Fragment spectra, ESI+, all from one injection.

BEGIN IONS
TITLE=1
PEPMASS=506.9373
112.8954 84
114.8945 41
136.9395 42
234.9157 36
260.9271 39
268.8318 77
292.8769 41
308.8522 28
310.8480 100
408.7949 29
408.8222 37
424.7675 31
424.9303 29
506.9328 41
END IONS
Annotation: Likely inorganic or metal-containing ion. Estimated probability 0.80. Observed at 0.4 min.

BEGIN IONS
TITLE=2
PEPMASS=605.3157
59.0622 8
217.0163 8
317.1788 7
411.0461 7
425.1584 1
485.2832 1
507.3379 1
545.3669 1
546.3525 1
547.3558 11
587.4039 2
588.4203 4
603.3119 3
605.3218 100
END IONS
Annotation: Mass differences fit H3PO4 to 507.3379. Observed at 1.6 min.

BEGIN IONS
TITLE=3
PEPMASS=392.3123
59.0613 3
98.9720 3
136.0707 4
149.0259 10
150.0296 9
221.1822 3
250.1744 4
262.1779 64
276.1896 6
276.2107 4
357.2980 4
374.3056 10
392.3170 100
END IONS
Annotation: Small ions: 150.0296 C6H4N3O2+. Tentative formulas, best first: C19H42N3O5+, score 0.22. Observed at 2.1 min.

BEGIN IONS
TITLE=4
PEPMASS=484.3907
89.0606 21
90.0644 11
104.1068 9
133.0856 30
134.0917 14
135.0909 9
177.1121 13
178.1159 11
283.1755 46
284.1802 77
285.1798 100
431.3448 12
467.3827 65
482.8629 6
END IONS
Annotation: Small ions: 104.1068 C5H14NO+, 89.0606 C4H9O2+. Possible markers: 89.0606 (polyethylene glycol unit). Observed at 2.1 min.

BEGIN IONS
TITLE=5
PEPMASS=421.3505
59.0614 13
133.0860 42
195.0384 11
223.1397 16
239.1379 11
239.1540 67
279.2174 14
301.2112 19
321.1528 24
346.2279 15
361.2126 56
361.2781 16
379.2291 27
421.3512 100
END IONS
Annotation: Best ion formula, uncertain: C23H49O6+. This scan alone may not settle the call. Observed at 2.3 min.

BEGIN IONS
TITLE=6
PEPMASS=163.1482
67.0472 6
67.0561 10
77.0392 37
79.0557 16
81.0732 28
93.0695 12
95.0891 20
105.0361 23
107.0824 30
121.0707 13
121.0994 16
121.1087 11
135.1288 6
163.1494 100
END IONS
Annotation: Small ions: 93.0695 C7H9+, 77.0392 C6H5+. Observed at 3.1 min.

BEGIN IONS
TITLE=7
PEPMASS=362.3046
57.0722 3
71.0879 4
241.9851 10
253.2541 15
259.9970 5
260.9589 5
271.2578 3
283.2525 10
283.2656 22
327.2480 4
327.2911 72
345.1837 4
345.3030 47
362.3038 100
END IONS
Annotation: Tentative formulas, best first: C23H40NO2+, score 0.73. Top candidate: [M+H]+ of C23H39NO2. Under C23H40NO2+: fragment formulas: 283.2656 C18H35O2+, 253.2541 C17H33O+. Observed at 3.2 min.

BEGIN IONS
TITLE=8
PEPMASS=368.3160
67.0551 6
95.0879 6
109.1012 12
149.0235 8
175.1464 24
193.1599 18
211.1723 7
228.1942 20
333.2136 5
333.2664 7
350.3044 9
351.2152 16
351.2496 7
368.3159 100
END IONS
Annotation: Fragment formulas: 350.3044 C22H40NO2+, 193.1599 C13H21O+, 109.1012 C8H13+, 67.0551 C5H7+. Best ion formula, uncertain: C22H42NO3+. Observed at 3.2 min.

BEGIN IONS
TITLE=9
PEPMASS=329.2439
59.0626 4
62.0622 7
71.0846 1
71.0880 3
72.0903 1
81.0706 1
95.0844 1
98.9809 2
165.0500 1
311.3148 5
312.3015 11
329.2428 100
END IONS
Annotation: Small ions: 81.0706 C6H9+, 71.0846 C5H11+. Observed at 3.3 min.

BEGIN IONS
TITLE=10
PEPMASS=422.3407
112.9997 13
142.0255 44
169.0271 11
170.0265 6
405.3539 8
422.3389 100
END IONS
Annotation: Tentative formulas, best first: C22H49NO4P+, score 0.10. Observed at 3.4 min.

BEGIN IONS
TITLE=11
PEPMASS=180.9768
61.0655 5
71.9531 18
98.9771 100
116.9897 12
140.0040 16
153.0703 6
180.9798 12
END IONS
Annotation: Likely inorganic or metal-containing ion. Estimated probability 0.80. Observed at 4.0 min.

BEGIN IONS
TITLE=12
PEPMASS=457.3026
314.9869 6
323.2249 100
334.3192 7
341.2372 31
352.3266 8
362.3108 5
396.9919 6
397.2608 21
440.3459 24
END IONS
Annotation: Tentative formulas, best first: C20H46N2O7P+, score 0.09. Observed at 4.1 min.

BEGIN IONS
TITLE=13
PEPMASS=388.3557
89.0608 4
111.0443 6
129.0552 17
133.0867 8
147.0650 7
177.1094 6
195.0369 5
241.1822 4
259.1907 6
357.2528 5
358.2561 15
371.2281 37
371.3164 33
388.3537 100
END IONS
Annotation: Small ions: 133.0867 C6H13O3+, 89.0608 C4H9O2+. Possible markers: 133.0867 (polyethylene glycol unit). Observed at 5.2 min.

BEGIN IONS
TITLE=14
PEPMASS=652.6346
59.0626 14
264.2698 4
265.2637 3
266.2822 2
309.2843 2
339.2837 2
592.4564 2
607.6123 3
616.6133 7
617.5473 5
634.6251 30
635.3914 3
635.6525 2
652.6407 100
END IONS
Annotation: Mass differences fit H2O to 634.6251, 2 H2O to 616.6133. Observed at 8.6 min.

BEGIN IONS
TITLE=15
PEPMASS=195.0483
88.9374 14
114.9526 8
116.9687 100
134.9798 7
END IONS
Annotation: Likely inorganic or metal-containing ion. Estimated probability 0.80. Observed at 8.7 min.

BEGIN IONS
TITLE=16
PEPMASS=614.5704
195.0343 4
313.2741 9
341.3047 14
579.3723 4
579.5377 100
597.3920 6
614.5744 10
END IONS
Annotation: Mass differences fit H2O + NH3 to 579.5377. Tentative formulas, best first: C37H76NO5+, score 0.63. Top candidate: [M+NH4]+ of C37H72O5. Under C37H76NO5+: fragments: 579.5377 C37H71O4+, 341.3047 C21H41O3+, 313.2741 C19H37O3+. Observed at 9.3 min.

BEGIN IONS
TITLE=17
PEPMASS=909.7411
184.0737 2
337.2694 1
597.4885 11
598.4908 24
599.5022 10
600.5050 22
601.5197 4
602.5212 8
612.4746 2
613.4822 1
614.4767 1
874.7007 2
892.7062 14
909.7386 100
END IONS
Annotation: Best ion formula, uncertain: C57H98NO7+. What was isolated is the M+1 isotope of that ion. Observed at 9.5 min.

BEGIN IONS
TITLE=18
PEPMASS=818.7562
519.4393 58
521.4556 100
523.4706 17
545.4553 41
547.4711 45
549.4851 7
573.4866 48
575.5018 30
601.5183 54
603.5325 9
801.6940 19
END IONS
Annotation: Main product ions: 603.5325 C39H71O4+, 575.5018 C37H67O4+, 547.4711 C35H63O4+, 523.4706 C33H63O4+, 521.4556 C33H61O4+, 519.4393 C33H59O4+. Best ion formula, uncertain: C52H100NO5+. Observed at 10.0 min.

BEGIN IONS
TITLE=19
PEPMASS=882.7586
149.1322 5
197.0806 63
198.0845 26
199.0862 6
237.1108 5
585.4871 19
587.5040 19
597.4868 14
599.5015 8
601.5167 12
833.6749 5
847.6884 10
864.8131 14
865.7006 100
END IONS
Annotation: Fragment formulas: 585.4871 C38H65O4+, 197.0806 C10H13O4+. Ion formula C56H100NO6+; adduct and structure open. Observed at 10.0 min.

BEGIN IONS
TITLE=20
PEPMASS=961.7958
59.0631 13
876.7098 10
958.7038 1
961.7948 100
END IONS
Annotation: Best ion formula, uncertain: C61H105N2O6+. This ion alone may not settle the call. Observed at 10.1 min.

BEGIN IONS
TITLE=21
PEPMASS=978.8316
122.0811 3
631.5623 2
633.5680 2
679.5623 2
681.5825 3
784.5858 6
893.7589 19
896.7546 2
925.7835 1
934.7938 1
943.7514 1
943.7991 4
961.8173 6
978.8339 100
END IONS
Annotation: Mass differences fit H2O + NH3 to 943.7991. Small ions: 122.0811 C4H12NO3+. Observed at 10.6 min.

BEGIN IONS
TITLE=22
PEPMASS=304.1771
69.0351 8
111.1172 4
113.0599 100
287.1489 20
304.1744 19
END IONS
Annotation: Peaks explained: 287.1489 C14H23O6+, 113.0599 C6H9O2+, 111.1172 C8H15+. [M+NH4]+ of C14H22O6, probably C=C(C)C(=O)OCCOCCOCCOC(=O)C(=C)C. Estimated probability 0.79. Observed at 11.1 min.
Ranked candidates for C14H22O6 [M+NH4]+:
  C=C(C)C(=O)OCCOCCOCCOC(=O)C(=C)C, p=0.79
  other, p=0.21

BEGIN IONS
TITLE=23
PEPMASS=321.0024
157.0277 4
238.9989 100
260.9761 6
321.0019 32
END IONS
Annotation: Tentative formulas, best first: C9H9N2O9S+, score 0.19. Observed at 11.6 min.

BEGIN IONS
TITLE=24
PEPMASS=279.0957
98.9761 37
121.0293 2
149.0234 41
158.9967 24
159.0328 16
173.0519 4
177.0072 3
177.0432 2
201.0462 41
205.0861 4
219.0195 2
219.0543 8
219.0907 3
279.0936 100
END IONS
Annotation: Ion formula C18H16OP+; adduct and structure open. Observed at 12.8 min.

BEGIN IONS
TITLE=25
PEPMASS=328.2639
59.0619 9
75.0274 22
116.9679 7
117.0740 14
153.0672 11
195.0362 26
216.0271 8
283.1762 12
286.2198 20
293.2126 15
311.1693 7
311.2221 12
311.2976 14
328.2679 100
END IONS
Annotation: No annotation. Observed at 13.7 min.

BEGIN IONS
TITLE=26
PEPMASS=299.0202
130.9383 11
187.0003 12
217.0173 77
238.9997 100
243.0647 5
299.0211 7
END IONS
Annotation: Mass differences fit C2H4O2 to 238.9997. Tentative formulas, best first: C10H12NaO7S+, score 0.27. Observed at 15.1 min.

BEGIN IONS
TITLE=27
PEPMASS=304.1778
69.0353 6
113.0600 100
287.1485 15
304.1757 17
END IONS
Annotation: Peaks explained: 287.1485 C14H23O6+, 113.0600 C6H9O2+. [M+NH4]+ of C14H22O6, probably C=C(C)C(=O)OCCOCCOCCOC(=O)C(=C)C. Class: Carboxylic acids and derivatives. Estimated probability 0.79. Observed at 16.6 min.
Ranked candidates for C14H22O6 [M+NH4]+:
  C=C(C)C(=O)OCCOCCOCCOC(=O)C(=C)C, p=0.79
  other, p=0.21

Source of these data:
Species: Homo sapiens
Study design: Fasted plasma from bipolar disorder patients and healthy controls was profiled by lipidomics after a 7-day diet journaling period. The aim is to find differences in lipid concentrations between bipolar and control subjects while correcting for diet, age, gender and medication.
Clinical group: bipolar disorder (type I)
Method: positive mode QTOF
Material: fasted plasma
Dataset: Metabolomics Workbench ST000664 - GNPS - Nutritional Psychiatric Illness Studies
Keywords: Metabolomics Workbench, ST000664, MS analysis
